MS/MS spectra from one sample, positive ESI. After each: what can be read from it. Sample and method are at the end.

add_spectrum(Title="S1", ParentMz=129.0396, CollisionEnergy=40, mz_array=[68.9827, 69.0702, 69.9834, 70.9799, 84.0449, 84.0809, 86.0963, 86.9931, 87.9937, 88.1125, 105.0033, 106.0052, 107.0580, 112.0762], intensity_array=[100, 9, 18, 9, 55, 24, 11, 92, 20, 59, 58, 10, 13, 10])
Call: Reads as magnesium adduct ion (MgC4H9O3+). The spectrum may be mixed. Observed at 5.4 min.

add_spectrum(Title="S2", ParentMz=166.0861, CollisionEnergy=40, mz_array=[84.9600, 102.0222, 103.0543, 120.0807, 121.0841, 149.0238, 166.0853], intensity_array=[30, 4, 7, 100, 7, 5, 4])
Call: Likely Phenylalanine, NC(Cc1ccccc1)C(=O)O (C9H11NO2, [M+H]+). Observed at 5.4 min.
Possible structures for C9H11NO2 [M+H]+ (probability): Phenylalanine, NC(Cc1ccccc1)C(=O)O (0.83) | not listed (0.17)
Peak formulas, by exact mass: 103.0543 C8H7+ | 120.0807 C8H10N+ phenylalanine immonium | 166.0853 precursor

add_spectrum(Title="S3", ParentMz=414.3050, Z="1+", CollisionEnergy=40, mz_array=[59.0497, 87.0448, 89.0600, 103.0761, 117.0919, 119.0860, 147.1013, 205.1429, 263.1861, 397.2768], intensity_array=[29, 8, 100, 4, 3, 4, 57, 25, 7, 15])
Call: Ion C19H44NO8+, likely [M+NH4]+ of C19H40O8; structure open. Observed at 5.4 min.
Peak formulas, by exact mass: 59.0497 C3H7O+ | 87.0448 C4H7O2+ | 89.0600 C4H9O2+ | 103.0761 C5H11O2+ | 147.1013 C7H15O3+ | 205.1429 C10H21O4+

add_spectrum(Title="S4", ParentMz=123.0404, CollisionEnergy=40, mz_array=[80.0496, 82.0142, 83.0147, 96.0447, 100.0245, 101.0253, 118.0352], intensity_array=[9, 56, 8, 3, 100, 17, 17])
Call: Reads as magnesium adduct ion (MgC4H7N2O+). Observed at 5.4 min.

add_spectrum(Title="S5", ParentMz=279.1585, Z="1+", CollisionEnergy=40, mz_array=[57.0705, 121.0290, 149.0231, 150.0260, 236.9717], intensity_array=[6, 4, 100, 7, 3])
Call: Tentatively Dibutyl phthalate, CCCCOC(=O)c1ccccc1C(=O)OCCCC or a related isomer (C16H22O4, [M+H]+). Observed at 5.4 min.
Possible structures for C16H22O4 [M+H]+ (probability): Dibutyl phthalate, CCCCOC(=O)c1ccccc1C(=O)OCCCC (0.67) | Diisobutyl phthalate, CC(C)COC(=O)c1ccccc1C(=O)OCC(C)C (0.08) | not listed (0.25)
Peak formulas, by exact mass: 57.0705 C4H9+ | 149.0231 C8H5O3+

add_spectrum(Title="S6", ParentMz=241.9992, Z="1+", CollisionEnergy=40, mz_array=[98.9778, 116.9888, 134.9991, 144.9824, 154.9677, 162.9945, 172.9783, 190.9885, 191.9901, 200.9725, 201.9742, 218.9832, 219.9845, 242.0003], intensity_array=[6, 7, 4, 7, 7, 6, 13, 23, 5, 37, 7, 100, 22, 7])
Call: Likely inorganic or metal-containing ion. Observed at 5.4 min.

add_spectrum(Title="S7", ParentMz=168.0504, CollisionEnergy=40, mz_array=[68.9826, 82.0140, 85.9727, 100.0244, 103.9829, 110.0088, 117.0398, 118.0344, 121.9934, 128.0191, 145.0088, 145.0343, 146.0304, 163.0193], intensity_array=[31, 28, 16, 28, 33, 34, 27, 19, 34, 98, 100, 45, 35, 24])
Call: Reads as magnesium adduct ion (MgC6H10NO3+). Observed at 5.4 min.

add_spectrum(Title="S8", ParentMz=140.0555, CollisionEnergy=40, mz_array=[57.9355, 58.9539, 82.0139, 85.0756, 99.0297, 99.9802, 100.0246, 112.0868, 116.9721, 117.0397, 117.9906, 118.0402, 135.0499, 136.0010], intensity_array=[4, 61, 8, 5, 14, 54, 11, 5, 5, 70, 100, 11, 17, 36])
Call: Reads as magnesium adduct ion (MgC5H10NO2+). Observed at 5.4 min.

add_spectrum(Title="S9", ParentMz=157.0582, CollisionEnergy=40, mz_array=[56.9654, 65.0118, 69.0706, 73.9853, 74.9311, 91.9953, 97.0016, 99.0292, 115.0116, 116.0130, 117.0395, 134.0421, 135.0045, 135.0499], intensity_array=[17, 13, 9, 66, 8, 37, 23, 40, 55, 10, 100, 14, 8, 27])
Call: Reads as magnesium adduct ion (MgC5H11NO3+). Observed at 5.4 min.

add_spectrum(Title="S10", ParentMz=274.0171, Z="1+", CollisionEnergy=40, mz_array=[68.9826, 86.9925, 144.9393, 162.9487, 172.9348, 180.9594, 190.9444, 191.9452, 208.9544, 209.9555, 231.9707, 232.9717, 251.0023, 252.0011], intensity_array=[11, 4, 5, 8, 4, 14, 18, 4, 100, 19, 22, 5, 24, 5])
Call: Likely inorganic or metal-containing ion. Observed at 5.4 min.

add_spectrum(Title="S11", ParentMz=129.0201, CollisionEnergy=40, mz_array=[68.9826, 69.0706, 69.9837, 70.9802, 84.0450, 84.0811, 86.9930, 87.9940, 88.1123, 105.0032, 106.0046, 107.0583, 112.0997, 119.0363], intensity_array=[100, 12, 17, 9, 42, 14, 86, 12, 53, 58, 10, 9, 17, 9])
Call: No confident formula. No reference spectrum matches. The spectrum may be mixed. Observed at 5.4 min.

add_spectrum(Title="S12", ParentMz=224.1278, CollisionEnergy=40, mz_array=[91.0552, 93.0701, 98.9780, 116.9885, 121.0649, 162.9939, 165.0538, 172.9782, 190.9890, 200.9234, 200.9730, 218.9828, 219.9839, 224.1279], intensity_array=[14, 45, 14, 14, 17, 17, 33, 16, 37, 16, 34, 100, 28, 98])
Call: Ion formula probably C12H18NO3+. Much of the strong signal is not assigned to this ion. Observed at 5.4 min.

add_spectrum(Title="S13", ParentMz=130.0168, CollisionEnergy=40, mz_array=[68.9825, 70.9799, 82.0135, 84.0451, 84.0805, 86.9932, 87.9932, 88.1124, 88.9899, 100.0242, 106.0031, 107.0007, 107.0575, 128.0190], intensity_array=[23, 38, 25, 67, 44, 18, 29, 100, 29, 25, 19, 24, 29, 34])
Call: No confident formula. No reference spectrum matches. The spectrum may be mixed. Observed at 5.4 min.

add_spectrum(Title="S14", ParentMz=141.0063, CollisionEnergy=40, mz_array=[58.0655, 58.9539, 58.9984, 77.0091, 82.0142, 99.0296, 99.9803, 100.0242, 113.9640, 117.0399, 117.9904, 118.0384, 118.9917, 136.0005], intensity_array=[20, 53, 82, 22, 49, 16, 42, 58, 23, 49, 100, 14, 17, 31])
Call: Reads as magnesium adduct ion (MgC4H6N2Cl+). Observed at 5.4 min.

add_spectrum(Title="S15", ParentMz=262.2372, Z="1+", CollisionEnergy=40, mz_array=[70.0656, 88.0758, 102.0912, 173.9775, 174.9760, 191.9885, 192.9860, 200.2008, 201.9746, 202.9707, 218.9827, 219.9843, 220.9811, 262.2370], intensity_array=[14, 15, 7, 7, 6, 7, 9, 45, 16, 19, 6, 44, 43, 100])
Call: Composition C14H32NO3+; not identified further. This scan alone may not settle the call. Observed at 5.4 min.

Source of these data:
Source: Homo sapiens
Instrument: Thermo Orbitrap Exploris 120
This injection: method: positive ion mode, C18; material: whole blood; chromatography: Reversed phase; ACQUITY UPLC BEH C18 (100 x 2.1mm,1.7um)
Project: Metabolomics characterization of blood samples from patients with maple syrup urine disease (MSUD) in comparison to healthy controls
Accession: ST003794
